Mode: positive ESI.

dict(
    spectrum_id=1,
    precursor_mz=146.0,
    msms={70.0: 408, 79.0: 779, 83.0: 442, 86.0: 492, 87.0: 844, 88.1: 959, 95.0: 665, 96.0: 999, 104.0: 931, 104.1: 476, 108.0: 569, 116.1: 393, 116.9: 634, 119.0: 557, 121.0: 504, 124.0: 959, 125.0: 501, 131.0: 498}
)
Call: Reads as inorganic or metal-containing ion. A better scan would help confirm this. Confidence 0.56. It comes off at 192 s.

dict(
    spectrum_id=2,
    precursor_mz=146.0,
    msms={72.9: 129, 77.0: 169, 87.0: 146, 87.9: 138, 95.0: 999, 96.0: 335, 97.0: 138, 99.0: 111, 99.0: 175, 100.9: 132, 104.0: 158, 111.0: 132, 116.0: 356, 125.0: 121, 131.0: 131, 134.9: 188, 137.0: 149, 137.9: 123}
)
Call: Reads as inorganic or metal-containing ion. A better scan would help confirm this. Confidence 0.75. It comes off at 194 s.

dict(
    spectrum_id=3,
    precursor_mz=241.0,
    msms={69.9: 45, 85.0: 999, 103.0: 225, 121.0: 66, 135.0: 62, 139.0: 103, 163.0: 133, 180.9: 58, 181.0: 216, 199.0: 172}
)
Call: Reads as inorganic or metal-containing ion. Confidence 0.80. It comes off at 196 s.

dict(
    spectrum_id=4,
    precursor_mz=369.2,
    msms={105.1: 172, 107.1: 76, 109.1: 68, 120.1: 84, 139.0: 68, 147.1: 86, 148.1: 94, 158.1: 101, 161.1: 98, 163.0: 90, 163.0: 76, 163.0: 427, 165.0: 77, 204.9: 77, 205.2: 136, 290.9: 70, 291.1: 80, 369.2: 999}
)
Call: Tentative composition C23H29O4+. A better scan would help confirm this. It comes off at 213 s.

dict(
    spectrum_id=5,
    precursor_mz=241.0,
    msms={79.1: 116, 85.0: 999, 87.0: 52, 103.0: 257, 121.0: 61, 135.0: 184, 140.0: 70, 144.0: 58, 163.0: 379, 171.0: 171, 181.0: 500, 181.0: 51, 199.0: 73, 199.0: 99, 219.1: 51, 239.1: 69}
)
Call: Reads as inorganic or metal-containing ion. Confidence 0.80. It comes off at 214 s.

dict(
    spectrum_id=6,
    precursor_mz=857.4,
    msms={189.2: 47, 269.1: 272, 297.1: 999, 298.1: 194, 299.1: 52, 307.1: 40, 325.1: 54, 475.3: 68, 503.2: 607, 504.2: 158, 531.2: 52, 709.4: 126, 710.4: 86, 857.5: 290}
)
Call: Tentative composition C50H65O12+. A better scan would help confirm this. Confidence 0.65. It comes off at 218 s.
Structure candidates for C50H66O13 [M+H-H2O]+, most likely first: Bistachybotrysin Y, CC(=O)OC1C(O)CC2(C)C(CCC(C)C23Cc2c(O)cc4c(c2O3)C2OCc3cc(O)c5c(c3C(O2)C4O)OC2(C5)C(C)CCC3C(C)(C)C(OC(C)=O)C(O)CC32C)C1(C)C: 14%; something else: 86%

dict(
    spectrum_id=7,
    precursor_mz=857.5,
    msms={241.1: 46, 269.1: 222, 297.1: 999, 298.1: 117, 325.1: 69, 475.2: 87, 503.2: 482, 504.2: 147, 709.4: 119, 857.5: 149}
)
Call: Tentative composition C50H65O12+. A better scan would help confirm this. Confidence 0.67. It comes off at 219 s.
Structure candidates for C50H66O13 [M+H-H2O]+, most likely first: Bistachybotrysin Y, CC(=O)OC1C(O)CC2(C)C(CCC(C)C23Cc2c(O)cc4c(c2O3)C2OCc3cc(O)c5c(c3C(O2)C4O)OC2(C5)C(C)CCC3C(C)(C)C(OC(C)=O)C(O)CC32C)C1(C)C: 14%; something else: 86%

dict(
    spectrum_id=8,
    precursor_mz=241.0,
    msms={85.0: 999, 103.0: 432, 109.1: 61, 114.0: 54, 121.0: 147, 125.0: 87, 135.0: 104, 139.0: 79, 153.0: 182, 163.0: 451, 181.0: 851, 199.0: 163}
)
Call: Reads as inorganic or metal-containing ion. Confidence 0.80. It comes off at 219 s.

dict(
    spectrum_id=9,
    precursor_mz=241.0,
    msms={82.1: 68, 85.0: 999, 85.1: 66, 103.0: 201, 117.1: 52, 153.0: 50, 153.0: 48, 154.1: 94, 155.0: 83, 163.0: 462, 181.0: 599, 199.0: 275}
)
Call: Reads as inorganic or metal-containing ion. Confidence 0.80. It comes off at 221 s.

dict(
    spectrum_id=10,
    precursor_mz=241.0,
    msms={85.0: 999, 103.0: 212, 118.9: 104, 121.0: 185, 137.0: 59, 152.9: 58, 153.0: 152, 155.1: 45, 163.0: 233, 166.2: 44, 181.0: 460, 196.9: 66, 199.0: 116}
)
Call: Reads as inorganic or metal-containing ion. Confidence 0.80. It comes off at 222 s.

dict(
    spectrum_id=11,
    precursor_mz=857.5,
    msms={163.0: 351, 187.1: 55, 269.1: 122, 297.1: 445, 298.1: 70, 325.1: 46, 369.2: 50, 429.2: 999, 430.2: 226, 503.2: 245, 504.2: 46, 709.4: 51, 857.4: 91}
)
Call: Tentative composition C50H65O12+. A better scan would help confirm this. Confidence 0.68. It comes off at 233 s.

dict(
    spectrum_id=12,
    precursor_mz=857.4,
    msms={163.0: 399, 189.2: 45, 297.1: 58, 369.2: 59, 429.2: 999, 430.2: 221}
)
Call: Tentative composition C50H65O12+. A better scan would help confirm this. Confidence 0.67. It comes off at 234 s.

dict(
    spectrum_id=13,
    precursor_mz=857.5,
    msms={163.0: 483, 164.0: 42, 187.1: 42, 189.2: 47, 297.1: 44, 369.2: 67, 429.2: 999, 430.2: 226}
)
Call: Tentative composition C50H65O12+. A better scan would help confirm this. Confidence 0.67. It comes off at 235 s.

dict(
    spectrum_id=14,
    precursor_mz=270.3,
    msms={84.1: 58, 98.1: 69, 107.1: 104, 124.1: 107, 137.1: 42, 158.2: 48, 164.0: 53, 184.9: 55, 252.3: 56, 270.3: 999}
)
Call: Tentative composition C17H36NO+. It comes off at 311 s.

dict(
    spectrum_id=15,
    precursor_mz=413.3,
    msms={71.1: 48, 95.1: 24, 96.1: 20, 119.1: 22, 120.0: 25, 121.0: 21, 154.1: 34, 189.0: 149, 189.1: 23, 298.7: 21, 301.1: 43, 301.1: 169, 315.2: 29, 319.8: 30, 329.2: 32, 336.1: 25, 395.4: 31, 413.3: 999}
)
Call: [M+Na]+ of C24H38O4; a weak lead is Diisooctyl phthalate, CC(C)CCCCCOC(=O)c1ccccc1C(=O)OCCCCCC(C)C or something close to it. It comes off at 315 s.

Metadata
Mass spectrometer: Maxis II HD Bruker q-TOF
Study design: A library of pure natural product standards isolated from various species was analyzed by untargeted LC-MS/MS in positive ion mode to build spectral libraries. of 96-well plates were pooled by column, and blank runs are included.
Run details: run type: standard
Project: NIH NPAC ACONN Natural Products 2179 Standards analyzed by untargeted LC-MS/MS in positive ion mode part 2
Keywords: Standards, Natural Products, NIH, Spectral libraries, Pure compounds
